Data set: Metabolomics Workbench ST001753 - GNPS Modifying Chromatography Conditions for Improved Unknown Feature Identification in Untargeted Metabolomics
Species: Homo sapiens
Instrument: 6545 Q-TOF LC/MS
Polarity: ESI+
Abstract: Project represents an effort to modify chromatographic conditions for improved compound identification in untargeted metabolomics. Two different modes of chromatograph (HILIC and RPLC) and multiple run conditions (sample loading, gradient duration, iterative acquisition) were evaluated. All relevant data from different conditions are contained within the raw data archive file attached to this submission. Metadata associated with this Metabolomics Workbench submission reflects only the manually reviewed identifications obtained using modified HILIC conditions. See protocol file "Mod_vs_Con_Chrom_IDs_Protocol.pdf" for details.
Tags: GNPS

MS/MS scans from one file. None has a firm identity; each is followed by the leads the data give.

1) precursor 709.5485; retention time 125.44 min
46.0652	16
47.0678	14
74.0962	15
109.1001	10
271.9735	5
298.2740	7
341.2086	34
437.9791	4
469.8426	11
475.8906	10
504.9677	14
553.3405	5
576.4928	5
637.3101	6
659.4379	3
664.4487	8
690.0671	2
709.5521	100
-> Small ions: 74.0962 C4H12N+, 46.0652 C2H8N+. Ranked ion formulas (unconfirmed): C37H78N2O8P+ (42% of fragment height).

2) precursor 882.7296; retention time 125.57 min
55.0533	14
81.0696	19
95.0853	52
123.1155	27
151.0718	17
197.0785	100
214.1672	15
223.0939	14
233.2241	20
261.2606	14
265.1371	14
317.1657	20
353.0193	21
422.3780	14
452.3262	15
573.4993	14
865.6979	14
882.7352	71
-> Small ions: 95.0853 C7H11+, 81.0696 C6H9+.

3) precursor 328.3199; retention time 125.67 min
64.9779	11
72.0812	88	C4H10N+
90.0888	18
98.9854	32
109.0665	4
135.0009	12
150.0918	5
164.8719	7
165.0169	11
242.1472	12
255.8667	11
283.2615	100	C18H35O2+ loss of C2H7N
284.1536	11
284.2583	12	C17H34NO2+ loss of C3H8
293.2048	12
313.0910	8
313.1534	3
328.3193	42	C20H42NO2+ precursor
-> Best ion formula, uncertain: C20H42NO2+. The call may need more than this one scan.
Structure candidates for C20H41NO2 [M+H]+, most likely first: 0.12 1-(dimethylamino)ethyl hexadecanoate, CCCCCCCCCCCCCCCC(=O)OC(C)N(C)C; 0.09 2-(dimethylamino)ethyl hexadecanoate, CCCCCCCCCCCCCCCC(=O)OCCN(C)C; 0.79 something else

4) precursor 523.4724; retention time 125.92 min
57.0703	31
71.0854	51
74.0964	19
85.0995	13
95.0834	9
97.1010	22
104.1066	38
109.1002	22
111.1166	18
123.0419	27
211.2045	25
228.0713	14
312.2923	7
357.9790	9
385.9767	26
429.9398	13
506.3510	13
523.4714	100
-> Best ion formula, uncertain: C33H63O4+. The call may need more than this one scan.

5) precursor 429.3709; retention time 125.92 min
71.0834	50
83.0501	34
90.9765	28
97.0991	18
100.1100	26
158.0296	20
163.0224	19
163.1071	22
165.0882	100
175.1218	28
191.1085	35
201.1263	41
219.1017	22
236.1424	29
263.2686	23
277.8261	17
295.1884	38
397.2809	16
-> Best ion formula, uncertain: C29H49O2+. Some main peaks are unassigned, so the spectrum may be mixed.

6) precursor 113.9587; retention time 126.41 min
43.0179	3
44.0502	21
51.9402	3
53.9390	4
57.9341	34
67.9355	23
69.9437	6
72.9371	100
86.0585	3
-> Reads as inorganic or metal-containing ion.

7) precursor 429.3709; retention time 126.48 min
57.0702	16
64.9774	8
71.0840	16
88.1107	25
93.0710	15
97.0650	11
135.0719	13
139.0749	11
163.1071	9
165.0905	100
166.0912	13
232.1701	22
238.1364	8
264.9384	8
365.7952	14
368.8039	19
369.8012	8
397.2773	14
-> Best ion formula, uncertain: C29H49O2+.

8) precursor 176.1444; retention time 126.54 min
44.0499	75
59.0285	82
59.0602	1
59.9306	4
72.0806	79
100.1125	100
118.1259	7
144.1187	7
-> Small ions: 72.0806 C4H10N+, 44.0499 C2H6N+.

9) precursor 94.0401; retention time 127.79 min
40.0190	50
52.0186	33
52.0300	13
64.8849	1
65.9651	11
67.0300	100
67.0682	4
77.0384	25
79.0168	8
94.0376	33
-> Mass differences fit HCN to 67.0300, C2H2O to 52.0300. Small ions: 77.0384 C6H5+, 52.0186 C3H2N+.

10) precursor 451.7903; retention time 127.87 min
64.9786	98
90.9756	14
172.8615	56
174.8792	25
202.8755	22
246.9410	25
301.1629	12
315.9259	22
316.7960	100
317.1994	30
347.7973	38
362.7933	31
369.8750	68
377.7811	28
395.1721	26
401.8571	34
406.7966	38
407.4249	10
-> Reads as inorganic or metal-containing ion.

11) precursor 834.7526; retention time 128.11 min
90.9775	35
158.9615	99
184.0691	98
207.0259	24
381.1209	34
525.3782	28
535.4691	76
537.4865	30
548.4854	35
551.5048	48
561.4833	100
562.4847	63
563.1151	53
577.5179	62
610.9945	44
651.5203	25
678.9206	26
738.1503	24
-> Ion formula C52H100NO6+; adduct and structure open.

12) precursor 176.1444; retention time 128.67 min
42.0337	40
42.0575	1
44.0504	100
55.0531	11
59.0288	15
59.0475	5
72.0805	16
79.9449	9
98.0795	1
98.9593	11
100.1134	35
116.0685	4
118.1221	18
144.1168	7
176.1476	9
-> Small ions: 72.0805 C4H10N+, 42.0337 C2H4N+.

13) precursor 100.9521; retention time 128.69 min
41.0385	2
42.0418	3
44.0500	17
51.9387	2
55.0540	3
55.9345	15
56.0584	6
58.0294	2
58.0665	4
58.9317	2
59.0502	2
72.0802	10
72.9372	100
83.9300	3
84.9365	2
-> Not annotated.

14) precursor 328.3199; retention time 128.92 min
45.0341	5	C2H5O+
57.0709	11
69.0326	10	C4H5O+
72.0808	100	C4H10N+
81.0684	4
90.0898	13
98.9833	8
144.9933	5
199.0532	5
252.1114	4
254.8604	3
257.1665	4
280.1047	8
283.2617	29	C18H35O2+ loss of C2H7N
284.2630	6
295.1248	4
313.0919	4
313.1516	7
-> Best ion formula, uncertain: C20H42NO2+. The call may need more than this one scan.
Structure candidates for C20H41NO2 [M+H]+, most likely first: 0.12 1-(dimethylamino)ethyl hexadecanoate, CCCCCCCCCCCCCCCC(=O)OC(C)N(C)C; 0.09 2-(dimethylamino)ethyl hexadecanoate, CCCCCCCCCCCCCCCC(=O)OCCN(C)C; 0.79 something else

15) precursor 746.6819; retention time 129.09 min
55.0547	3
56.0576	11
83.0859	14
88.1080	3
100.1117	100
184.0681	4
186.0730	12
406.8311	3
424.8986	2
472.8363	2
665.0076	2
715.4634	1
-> Small ions: 100.1117 C6H14N+, 83.0859 C6H11+.

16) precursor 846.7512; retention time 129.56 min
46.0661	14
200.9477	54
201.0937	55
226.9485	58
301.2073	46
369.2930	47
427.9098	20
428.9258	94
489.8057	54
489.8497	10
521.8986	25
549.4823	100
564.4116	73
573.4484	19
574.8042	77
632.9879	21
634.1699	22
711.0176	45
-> Best ion formula, uncertain: C53H100NO6+. Some main peaks are unassigned, so the spectrum may be mixed.

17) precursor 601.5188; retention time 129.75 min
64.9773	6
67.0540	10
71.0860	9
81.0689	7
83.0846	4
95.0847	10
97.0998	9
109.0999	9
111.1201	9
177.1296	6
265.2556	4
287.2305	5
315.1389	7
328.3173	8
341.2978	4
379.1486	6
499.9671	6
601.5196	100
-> Small ions: 95.0847 C7H11+, 83.0846 C6H11+, 81.0689 C6H9+, 71.0860 C5H11+, 67.0540 C5H7+.

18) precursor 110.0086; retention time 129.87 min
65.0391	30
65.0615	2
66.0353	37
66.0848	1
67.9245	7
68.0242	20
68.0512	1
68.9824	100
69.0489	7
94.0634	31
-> No confident match or formula.

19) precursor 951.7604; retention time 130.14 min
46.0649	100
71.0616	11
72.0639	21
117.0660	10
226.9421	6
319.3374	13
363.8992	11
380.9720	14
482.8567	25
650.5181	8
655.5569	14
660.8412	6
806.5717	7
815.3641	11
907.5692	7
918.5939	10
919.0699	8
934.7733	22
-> Small ions: 117.0660 C4H9N2O2+, 46.0649 C2H8N+.

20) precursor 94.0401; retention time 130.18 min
40.0177	14	C2H2N+ loss of C2H2N2
67.0294	100	C3H3N2+ loss of HCN
67.0555	24
77.0377	71
94.0407	17	C4H4N3+ precursor
-> Likely formula C4H3N3 ([M+H]+, ion C4H4N3+).
Structure candidates for C4H3N3 [M+H]+, most likely first: 0.08 2-(aminomethylidene)propanedinitrile, N#CC(C#N)=CN; 0.06 1H-imidazole-5-carbonitrile, N#Cc1cnc[nH]1; 0.86 something else

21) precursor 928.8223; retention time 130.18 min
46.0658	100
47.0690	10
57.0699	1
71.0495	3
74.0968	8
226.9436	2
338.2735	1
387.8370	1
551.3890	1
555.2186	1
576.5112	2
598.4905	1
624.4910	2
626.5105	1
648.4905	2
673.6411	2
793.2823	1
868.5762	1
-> Small ions: 74.0968 C4H12N+, 46.0658 C2H8N+.

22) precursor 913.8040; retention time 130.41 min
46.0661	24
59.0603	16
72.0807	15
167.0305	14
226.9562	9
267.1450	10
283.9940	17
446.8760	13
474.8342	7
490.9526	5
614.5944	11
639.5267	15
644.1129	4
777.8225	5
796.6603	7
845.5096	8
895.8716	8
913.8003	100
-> Small ions: 72.0807 C4H10N+, 59.0603 C2H7N2+.

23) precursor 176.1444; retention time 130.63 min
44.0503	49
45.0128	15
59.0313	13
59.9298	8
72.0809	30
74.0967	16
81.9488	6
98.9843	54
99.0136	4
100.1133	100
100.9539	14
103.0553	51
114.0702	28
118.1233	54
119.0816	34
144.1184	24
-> Mass differences fit CH4O to 144.1184. Small ions: 72.0809 C4H10N+, 44.0503 C2H6N+.

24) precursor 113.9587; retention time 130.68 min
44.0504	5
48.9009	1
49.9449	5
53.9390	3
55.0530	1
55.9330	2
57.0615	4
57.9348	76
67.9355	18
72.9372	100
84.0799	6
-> Reads as inorganic or metal-containing ion.

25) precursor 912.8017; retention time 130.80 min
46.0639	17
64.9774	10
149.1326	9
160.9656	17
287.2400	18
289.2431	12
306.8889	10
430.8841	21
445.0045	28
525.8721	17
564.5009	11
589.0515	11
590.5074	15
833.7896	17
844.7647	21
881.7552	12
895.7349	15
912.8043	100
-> Best ion formula, uncertain: C58H106NO6+.
